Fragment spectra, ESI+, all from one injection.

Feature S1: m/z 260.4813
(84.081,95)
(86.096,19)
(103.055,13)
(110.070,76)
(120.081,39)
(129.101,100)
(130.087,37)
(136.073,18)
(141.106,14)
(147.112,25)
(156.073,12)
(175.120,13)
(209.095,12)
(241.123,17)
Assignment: No formula scored well. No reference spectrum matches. RT 221 s.

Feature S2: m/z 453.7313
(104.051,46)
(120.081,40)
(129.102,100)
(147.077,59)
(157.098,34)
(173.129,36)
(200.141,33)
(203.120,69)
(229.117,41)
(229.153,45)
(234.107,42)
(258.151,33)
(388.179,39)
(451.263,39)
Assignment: By mass alone: 120.081 C8H10N+. No formula scored well. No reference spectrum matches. RT 220 s.

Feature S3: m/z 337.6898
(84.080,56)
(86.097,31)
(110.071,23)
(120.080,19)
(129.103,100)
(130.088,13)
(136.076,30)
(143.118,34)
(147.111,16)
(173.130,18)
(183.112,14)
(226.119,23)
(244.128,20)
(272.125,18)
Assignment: By mass alone: 136.076 C8H10NO+, 129.103 C6H13N2O+, 120.080 C8H10N+, 86.097 C5H12N+, 84.080 C5H10N+. No formula scored well. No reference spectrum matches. RT 214 s.

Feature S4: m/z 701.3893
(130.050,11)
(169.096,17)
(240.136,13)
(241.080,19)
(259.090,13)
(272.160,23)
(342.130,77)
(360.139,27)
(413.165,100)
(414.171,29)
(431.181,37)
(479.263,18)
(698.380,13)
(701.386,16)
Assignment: By mass alone: 130.050 C5H8NO3+. Candidate ion formulas, none certain: C38H52F3N4O5+ 0.18. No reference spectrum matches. RT 213 s.

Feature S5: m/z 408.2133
(86.096,32) C5H12N+
(120.081,35) C8H10N+
(129.101,53) C6H13N2O+
(156.075,20)
(166.085,47) C9H12NO2+
(175.119,30)
(183.150,22) C10H19N2O+
(197.125,26)
(215.139,100) C10H19N2O3+
(230.128,21) C13H16N3O+
(243.135,38) C11H19N2O4+
(259.104,24) C11H17NO6+•
(277.117,44) C14H17N2O4+
(369.223,31)
Assignment: Ion C20H30N3O6+, likely [M+H]+ of C20H29N3O6; structure open. RT 216 s.
Chance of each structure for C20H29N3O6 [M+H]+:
Glu-Ile-Phe, CCC(C)C(NC(=O)C(N)CCC(=O)O)C(=O)NC(Cc1ccccc1)C(=O)O 0.34
Leu-Glu-Phe, CC(C)CC(N)C(=O)NC(CCC(=O)O)C(=O)NC(Cc1ccccc1)C(=O)O 0.05
Glu-Leu-Phe, CC(C)CC(NC(=O)C(N)CCC(=O)O)C(=O)NC(Cc1ccccc1)C(=O)O 0.04
CC(C)C(NC(=O)C(N)CCCC(=O)O)C(=O)NC(Cc1ccccc1)C(=O)O (in silico) 0.03
other 0.54

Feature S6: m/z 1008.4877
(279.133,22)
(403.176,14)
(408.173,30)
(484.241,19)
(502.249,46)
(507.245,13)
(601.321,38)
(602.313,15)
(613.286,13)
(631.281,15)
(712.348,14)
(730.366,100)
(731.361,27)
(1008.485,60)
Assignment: Ion formula probably C45H70N9O17+. RT 212 s.

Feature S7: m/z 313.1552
(83.060,15) C4H7N2+
(84.081,31) C5H10N+
(91.053,23) C7H7+
(103.053,34) C8H7+
(110.073,25)
(115.088,12)
(119.050,23)
(120.081,100) C8H10N+
(129.104,16)
(136.078,29)
(156.077,14)
(197.100,21)
(209.091,11) C10H13N2O3+
(226.129,17)
Assignment: Ion C18H21N2O3+, likely [M+H]+ of C18H20N2O3; structure open. RT 216 s.
Chance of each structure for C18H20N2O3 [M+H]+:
Phe-Phe, NC(Cc1ccccc1)C(=O)NC(Cc1ccccc1)C(=O)O 0.38
2,5-diamino-1-(4-hydroxyphenyl)-6-phenylhexane-3,4-dione, NC(Cc1ccccc1)C(=O)C(=O)C(N)Cc1ccc(O)cc1 0.04
other 0.58

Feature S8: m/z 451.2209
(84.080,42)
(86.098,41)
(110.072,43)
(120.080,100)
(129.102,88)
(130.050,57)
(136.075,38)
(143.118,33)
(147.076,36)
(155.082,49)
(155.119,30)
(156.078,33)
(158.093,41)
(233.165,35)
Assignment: By mass alone: 147.076 C5H11N2O3+, 130.050 C5H8NO3+, 84.080 C5H10N+. No formula scored well. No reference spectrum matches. RT 219 s.

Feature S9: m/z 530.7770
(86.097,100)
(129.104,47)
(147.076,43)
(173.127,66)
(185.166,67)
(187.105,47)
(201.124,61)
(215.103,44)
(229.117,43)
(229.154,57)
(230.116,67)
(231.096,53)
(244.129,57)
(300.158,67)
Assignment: By mass alone: 86.097 C5H12N+. No formula scored well. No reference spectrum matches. RT 220 s.

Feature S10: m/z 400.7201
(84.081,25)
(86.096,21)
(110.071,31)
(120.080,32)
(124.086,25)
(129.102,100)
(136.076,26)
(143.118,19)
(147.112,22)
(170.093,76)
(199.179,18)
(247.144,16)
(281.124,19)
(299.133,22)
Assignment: By mass alone: 147.112 C6H15N2O2+, 143.118 C7H15N2O+, 120.080 C8H10N+, 86.096 C5H12N+, 84.081 C5H10N+. No formula scored well. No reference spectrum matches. RT 222 s.

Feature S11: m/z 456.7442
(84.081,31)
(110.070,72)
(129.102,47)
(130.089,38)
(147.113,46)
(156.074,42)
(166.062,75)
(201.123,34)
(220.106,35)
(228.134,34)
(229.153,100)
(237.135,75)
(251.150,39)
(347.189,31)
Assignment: By mass alone: 129.102 C6H13N2O+, 84.081 C5H10N+. No formula scored well. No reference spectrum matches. RT 216 s.

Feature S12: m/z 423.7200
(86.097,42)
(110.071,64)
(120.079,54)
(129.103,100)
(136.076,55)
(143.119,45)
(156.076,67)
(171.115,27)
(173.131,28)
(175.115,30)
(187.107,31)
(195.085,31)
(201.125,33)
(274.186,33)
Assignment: By mass alone: 143.119 C7H15N2O+, 129.103 C6H13N2O+, 86.097 C5H12N+. No formula scored well. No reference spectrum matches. RT 216 s.

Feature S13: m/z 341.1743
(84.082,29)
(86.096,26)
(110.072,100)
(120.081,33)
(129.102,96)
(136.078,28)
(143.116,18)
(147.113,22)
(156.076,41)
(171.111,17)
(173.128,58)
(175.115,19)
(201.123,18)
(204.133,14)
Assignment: By mass alone: 156.076 C6H10N3O2+, 120.081 C8H10N+, 86.096 C5H12N+, 84.082 C5H10N+. No formula scored well. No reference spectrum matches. RT 223 s.

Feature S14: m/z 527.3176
(86.096,12) C5H12N+
(141.101,7) C7H13N2O+
(155.120,9)
(169.134,6) C9H17N2O+
(183.113,10) C9H15N2O2+
(187.107,43) C8H15N2O3+
(197.127,8) C10H17N2O2+
(200.138,100) C9H18N3O2+
(201.141,12)
(214.155,9) C10H20N3O2+
(215.136,6)
(228.132,37)
(242.151,6)
(342.127,9)
Assignment: Ion formula probably C24H43N6O7+. RT 202 s.

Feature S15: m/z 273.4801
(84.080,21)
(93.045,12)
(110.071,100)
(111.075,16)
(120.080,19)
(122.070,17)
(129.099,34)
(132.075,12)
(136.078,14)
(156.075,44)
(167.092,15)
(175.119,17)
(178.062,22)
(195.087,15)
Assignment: No formula scored well. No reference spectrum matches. RT 209 s.

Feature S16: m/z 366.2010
(84.081,54) C5H10N+
(86.095,17) C5H12N+
(110.072,100) C5H8N3+
(115.088,15)
(120.080,48) C8H10N+
(129.103,53) C6H13N2O+
(136.077,24)
(141.100,23)
(156.074,18)
(173.126,27)
(175.115,21)
(183.114,26)
(195.080,18) C14H11O+
(225.100,15) C11H15NO4+•
Assignment: Ion formula probably C18H28N3O5+. RT 222 s.
Chance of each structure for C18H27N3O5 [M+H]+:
Ser-Leu-Phe, CC(C)CC(NC(=O)C(N)CO)C(=O)NC(Cc1ccccc1)C(=O)O 0.06
Val-Thr-Phe, CC(C)C(N)C(=O)NC(C(=O)NC(Cc1ccccc1)C(=O)O)C(C)O 0.04
CC(O)C(=O)NC(CCCCN)C(=O)NC(Cc1ccccc1)C(=O)O (in silico) 0.04
Ser-Ile-Phe, CCC(C)C(NC(=O)C(N)CO)C(=O)NC(Cc1ccccc1)C(=O)O 0.03
other 0.83

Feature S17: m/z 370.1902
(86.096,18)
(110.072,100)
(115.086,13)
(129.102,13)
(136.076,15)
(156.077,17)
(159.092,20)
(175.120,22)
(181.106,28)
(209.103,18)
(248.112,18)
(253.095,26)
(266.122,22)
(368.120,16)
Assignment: By mass alone: 136.076 C8H10NO+, 115.086 C5H11N2O+, 86.096 C5H12N+. No formula scored well. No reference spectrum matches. RT 211 s.

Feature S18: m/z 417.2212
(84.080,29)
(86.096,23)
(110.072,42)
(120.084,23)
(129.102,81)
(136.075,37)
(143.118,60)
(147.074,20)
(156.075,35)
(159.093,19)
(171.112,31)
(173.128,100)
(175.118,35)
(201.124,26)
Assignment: By mass alone: 143.118 C7H15N2O+, 86.096 C5H12N+, 84.080 C5H10N+. No formula scored well. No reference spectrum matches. RT 220 s.

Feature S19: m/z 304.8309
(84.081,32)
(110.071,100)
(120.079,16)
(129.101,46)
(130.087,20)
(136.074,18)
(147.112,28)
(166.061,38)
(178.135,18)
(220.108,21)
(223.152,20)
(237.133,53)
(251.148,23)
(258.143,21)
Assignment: By mass alone: 84.081 C5H10N+. No formula scored well. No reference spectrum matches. RT 217 s.

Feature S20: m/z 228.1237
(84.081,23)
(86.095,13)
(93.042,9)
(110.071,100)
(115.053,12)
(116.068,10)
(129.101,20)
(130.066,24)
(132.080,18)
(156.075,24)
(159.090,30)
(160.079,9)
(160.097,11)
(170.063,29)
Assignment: By mass alone: 160.097 C7H14NO3+, 84.081 C5H10N+. No formula scored well. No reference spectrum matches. RT 213 s.

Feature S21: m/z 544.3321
(86.097,51) C5H12N+
(129.102,29) C6H13N2O+
(185.127,41) C9H17N2O2+
(187.108,31) C8H15N2O3+
(187.144,25) C9H19N2O2+
(197.126,29) C8H15N5O+•
(199.179,100) C11H23N2O+
(201.087,62) C8H13N2O4+
(201.122,51) C9H17N2O3+
(213.157,28)
(215.139,36) C10H19N2O3+
(227.171,56)
(229.117,30) C10H17N2O4+
(229.154,31) C11H21N2O3+
Assignment: Ion formula probably C25H46N5O8+. RT 204 s.

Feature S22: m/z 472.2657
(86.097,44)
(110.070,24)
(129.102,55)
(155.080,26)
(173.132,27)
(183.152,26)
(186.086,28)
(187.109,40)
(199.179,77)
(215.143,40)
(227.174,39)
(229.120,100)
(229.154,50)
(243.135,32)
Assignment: By mass alone: 173.132 C13H17+, 86.097 C5H12N+. No formula scored well. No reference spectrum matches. RT 212 s.

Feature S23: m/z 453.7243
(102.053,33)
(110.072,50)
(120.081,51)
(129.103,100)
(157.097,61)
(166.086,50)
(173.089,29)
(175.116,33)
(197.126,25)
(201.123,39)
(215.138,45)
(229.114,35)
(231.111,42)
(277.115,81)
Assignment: By mass alone: 129.103 C6H13N2O+, 120.081 C8H10N+. No formula scored well. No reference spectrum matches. RT 205 s.

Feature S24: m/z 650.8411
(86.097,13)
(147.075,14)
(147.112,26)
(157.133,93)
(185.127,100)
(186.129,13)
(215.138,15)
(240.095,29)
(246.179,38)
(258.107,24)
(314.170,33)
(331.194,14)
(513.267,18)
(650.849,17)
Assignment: By mass alone: 147.112 C6H15N2O2+, 147.075 C5H11N2O3+, 86.097 C5H12N+. No formula scored well. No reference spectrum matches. RT 217 s.

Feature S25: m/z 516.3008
(86.096,44) C5H12N+
(102.055,46) C4H8NO2+
(110.070,42) C5H8N3+
(129.103,58) C6H13N2O+
(143.081,100) C6H11N2O2+
(157.136,37)
(159.089,36)
(173.130,40)
(187.107,44) C8H15N2O3+
(197.128,68) C10H17N2O2+
(201.125,53) C12H15N3+•
(215.140,62) C10H19N2O3+
(229.155,51) C11H21N2O3+
(272.125,53)
Assignment: Ion C23H42N5O8+, likely [M+H]+ of C23H41N5O8; structure open. A better scan would help confirm this. RT 206 s.

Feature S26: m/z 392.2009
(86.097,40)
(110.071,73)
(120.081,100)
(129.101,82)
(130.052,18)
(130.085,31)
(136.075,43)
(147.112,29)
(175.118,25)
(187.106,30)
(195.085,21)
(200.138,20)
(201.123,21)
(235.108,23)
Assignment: By mass alone: 147.112 C6H15N2O2+, 120.081 C8H10N+, 86.097 C5H12N+. No formula scored well. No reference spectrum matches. RT 222 s.

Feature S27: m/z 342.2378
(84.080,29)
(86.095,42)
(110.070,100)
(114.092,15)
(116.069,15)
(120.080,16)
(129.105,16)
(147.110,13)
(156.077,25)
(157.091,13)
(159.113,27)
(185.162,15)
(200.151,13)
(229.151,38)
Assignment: The ion is C17H32N3O4+. A better scan would help confirm this. RT 206 s.

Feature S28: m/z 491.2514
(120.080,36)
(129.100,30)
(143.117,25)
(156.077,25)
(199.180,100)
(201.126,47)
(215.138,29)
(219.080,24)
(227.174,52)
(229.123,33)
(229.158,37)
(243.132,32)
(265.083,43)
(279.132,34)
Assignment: By mass alone: 120.080 C8H10N+. No formula scored well. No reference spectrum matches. RT 210 s.

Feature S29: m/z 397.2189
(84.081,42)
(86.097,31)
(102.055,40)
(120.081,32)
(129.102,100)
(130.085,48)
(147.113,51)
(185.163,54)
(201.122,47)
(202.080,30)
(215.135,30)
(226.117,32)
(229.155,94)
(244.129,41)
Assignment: By mass alone: 120.081 C8H10N+, 102.055 C4H8NO2+, 86.097 C5H12N+, 84.081 C5H10N+. No formula scored well. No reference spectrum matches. RT 211 s.

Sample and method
Organism: Mus musculus
Mass spectrometer: maXis
This injection: material: duodenum; method: C18 reverse phase, ESI positive, maXis Impact HD; treatment: gavage of Taurocholic acid; background: antibiotic treated (ampicillin, vancomycin, neomycin, metronidazole); health: healthy; extract: methanol-water (7:3)
Dataset: Antibiotic Mice All Tissue
Accession: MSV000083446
